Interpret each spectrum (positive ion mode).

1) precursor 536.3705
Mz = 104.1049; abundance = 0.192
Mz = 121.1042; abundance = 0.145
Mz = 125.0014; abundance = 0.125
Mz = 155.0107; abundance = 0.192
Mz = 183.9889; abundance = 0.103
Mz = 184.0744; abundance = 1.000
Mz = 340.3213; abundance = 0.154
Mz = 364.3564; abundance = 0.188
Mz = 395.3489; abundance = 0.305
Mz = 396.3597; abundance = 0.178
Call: Best ion formula, uncertain: C27H55NO7P+. RT = 5.1 min.
Peaks:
  m/z 364.3564 C24H46NO+
  m/z 340.3213 C21H42NO2+
  m/z 184.0744 C5H15NO4P+
  m/z 155.0107 C3H8O5P+
  m/z 125.0014 C2H6O4P+

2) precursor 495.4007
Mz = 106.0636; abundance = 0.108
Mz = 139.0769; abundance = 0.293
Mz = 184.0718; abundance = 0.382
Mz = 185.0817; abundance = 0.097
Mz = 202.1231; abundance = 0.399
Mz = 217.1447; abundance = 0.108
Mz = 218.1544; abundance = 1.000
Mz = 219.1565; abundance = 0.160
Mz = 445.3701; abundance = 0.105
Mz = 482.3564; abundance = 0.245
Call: No confident match or formula. RT = 6.9 min

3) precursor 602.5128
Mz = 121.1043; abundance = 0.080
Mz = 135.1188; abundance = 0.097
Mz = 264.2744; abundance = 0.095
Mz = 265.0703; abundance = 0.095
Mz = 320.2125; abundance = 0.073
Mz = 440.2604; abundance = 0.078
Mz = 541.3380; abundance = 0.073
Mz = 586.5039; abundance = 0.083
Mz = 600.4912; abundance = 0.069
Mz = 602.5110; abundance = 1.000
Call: Best ion formula, uncertain: C38H68NO4+. RT = 7.4 min

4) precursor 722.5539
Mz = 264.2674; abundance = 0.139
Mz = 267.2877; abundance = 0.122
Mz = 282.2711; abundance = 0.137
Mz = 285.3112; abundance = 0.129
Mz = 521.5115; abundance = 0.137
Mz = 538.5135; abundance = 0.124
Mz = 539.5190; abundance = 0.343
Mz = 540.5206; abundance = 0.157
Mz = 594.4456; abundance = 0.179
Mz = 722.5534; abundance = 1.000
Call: Tentatively the lipid HexCer 34:1;O2 (C40H77NO8, [M+Na]+). Another ion of the same compound would help confirm this. RT = 7.5 min

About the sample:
Organism: Mus musculus
MS platform: impact
Run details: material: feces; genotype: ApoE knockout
Study: ApoE-Knockout Mice Hypoxia Antibiotics
Accession: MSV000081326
